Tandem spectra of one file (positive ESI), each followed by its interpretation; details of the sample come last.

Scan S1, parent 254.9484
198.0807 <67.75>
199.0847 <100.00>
Likely inorganic or metal-containing ion. This scan alone may not settle the call. (p = 0.71). RT = 6.7 min

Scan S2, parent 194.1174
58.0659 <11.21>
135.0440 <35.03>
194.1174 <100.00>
[M]+ of C11H16NO2; a weak lead is (4-carboxyphenyl)methyl-trimethylazanium, C[N+](C)(C)Cc1ccc(C(=O)O)cc1 or something close to it. (p = 0.52). RT = 6.7 min.
Candidates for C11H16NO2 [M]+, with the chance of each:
- (4-carboxyphenyl)methyl-trimethylazanium, C[N+](C)(C)Cc1ccc(C(=O)O)cc1: 35%
- (3-carboxyphenyl)methyl-trimethylazanium, C[N+](C)(C)Cc1cccc(C(=O)O)c1: 6%
- not listed: 59%
Peaks:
- m/z 58.0659 C3H8N+
- m/z 135.0440 C8H7O2+
- m/z 194.1174 C11H16NO2+ precursor

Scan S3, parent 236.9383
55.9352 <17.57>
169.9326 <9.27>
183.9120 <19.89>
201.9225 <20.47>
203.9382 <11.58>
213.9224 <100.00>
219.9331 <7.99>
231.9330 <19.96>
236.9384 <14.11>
Likely inorganic or metal-containing ion. (p = 0.80). RT = 6.7 min

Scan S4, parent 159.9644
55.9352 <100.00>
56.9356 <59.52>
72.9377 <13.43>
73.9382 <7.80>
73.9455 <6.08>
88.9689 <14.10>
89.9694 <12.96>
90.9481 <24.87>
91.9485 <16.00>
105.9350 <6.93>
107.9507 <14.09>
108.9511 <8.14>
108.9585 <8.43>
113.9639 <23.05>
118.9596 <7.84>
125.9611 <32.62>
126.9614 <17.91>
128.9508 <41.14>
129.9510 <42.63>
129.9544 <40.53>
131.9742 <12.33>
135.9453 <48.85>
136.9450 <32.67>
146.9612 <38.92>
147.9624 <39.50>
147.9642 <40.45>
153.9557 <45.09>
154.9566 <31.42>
Likely inorganic or metal-containing ion. (p = 0.80). RT = 6.7 min

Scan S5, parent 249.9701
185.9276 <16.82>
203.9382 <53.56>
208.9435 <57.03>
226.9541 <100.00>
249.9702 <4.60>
Likely inorganic or metal-containing ion. (p = 0.80). RT = 6.7 min

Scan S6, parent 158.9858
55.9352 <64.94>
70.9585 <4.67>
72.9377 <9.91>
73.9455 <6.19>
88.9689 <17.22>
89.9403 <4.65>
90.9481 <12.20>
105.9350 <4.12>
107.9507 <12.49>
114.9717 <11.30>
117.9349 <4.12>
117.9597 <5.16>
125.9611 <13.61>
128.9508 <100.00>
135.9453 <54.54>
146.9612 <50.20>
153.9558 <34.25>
Likely inorganic or metal-containing ion. (p = 0.80). RT = 6.7 min

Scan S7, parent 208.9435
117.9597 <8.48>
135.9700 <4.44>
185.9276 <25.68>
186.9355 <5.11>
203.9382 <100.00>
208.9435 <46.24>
Likely inorganic or metal-containing ion. (p = 0.80). RT = 6.7 min

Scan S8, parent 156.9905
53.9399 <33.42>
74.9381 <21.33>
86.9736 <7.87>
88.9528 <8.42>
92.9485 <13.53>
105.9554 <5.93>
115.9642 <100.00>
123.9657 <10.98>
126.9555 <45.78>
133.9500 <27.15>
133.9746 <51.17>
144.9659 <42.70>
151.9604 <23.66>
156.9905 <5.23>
Likely inorganic or metal-containing ion. (p = 0.80). RT = 6.7 min

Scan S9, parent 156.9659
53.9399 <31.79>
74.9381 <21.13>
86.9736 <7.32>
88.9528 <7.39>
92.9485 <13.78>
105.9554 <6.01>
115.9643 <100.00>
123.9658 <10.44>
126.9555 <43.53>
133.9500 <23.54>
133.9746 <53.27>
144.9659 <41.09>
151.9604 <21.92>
Likely inorganic or metal-containing ion. (p = 0.80). RT = 6.7 min

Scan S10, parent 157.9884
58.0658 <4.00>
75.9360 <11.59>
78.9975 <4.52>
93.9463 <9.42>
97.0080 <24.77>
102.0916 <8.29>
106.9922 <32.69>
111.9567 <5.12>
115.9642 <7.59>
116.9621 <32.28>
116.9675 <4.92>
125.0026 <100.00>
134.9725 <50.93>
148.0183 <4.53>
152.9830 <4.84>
Reads as calcium adduct ion (CaC5H5NONa+). (p = 0.66). RT = 6.7 min

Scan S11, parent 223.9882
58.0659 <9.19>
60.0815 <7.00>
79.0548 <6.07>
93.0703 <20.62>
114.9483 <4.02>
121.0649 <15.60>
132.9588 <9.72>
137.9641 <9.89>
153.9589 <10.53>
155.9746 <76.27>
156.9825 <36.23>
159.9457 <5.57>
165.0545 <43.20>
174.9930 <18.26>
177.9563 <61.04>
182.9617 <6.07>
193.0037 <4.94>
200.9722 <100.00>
No formula scored well. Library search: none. RT = 6.7 min

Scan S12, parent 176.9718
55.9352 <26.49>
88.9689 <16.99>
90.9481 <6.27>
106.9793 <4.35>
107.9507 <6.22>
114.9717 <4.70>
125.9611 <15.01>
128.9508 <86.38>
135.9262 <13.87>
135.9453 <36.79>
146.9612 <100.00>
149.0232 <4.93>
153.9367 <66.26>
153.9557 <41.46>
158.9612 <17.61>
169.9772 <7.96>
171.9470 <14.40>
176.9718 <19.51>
Likely inorganic or metal-containing ion. (p = 0.80). RT = 6.7 min

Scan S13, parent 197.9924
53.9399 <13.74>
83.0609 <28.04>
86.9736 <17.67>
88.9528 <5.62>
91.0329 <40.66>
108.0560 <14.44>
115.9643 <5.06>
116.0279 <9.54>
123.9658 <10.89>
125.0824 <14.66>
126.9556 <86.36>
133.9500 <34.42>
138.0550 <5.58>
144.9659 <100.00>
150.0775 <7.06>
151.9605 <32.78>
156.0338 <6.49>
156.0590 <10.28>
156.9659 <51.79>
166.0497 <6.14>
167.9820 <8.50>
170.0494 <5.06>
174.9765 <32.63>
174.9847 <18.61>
Likely inorganic or metal-containing ion. (p = 0.80). RT = 6.7 min

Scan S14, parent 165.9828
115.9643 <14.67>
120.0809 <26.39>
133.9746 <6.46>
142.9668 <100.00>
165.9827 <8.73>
Likely inorganic or metal-containing ion. (p = 0.80). RT = 6.7 min

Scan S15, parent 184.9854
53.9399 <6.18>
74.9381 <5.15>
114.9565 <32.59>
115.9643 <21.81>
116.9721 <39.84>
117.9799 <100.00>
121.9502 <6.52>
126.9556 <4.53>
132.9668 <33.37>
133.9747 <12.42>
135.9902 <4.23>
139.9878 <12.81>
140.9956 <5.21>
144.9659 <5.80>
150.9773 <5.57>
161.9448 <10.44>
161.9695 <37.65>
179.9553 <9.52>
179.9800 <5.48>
Likely inorganic or metal-containing ion. (p = 0.80). RT = 6.8 min

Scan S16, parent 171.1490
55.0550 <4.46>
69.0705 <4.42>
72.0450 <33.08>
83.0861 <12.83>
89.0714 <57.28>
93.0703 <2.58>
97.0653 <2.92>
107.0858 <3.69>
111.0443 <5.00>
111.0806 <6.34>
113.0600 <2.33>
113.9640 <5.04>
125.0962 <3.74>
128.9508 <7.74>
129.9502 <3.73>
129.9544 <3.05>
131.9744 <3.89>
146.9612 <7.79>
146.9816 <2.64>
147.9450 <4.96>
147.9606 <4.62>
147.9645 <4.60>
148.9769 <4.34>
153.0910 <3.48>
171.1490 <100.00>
Ion C9H19N2O+, likely [M+H]+ of C9H18N2O; structure open. This scan alone may not settle the call. (p = 0.75). RT = 6.8 min.
Peaks:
- m/z 55.0550 C4H7+
- m/z 69.0705 C5H9+
- m/z 72.0450 C3H6NO+
- m/z 83.0861 C6H11+
- m/z 89.0714 C3H9N2O+
- m/z 93.0703 C7H9+
- m/z 97.0653 C6H9O+
- m/z 107.0858 C8H11+
- m/z 111.0806 C7H11O+
- m/z 125.0962 C8H13O+
- m/z 171.1490 C9H19N2O+ precursor

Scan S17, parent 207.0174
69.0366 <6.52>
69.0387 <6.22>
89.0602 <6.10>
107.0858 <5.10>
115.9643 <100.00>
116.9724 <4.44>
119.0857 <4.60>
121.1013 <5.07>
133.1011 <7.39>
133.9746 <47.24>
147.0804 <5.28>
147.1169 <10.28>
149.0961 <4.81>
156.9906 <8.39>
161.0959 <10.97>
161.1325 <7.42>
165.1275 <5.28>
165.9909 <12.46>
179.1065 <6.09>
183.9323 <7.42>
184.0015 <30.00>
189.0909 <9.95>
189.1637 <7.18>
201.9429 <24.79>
No formula scored well. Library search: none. RT = 6.8 min

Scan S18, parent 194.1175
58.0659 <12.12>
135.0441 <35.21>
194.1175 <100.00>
[M]+ of C11H16NO2; a weak lead is (4-carboxyphenyl)methyl-trimethylazanium, C[N+](C)(C)Cc1ccc(C(=O)O)cc1 or something close to it. (p = 0.52). RT = 6.8 min.
Candidates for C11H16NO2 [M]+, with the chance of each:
- (4-carboxyphenyl)methyl-trimethylazanium, C[N+](C)(C)Cc1ccc(C(=O)O)cc1: 35%
- (3-carboxyphenyl)methyl-trimethylazanium, C[N+](C)(C)Cc1cccc(C(=O)O)c1: 6%
- not listed: 59%
Peaks:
- m/z 58.0659 C3H8N+
- m/z 135.0441 C8H7O2+
- m/z 194.1175 C11H16NO2+ precursor

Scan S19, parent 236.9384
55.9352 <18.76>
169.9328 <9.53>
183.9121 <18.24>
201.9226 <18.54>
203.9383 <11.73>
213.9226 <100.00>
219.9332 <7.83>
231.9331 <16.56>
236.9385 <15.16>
Likely inorganic or metal-containing ion. (p = 0.80). RT = 6.8 min

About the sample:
Instrument: QExactive+
Run type: blank
Dataset: DOM LCMS Interlab Ring Trial - Lab 9
Repository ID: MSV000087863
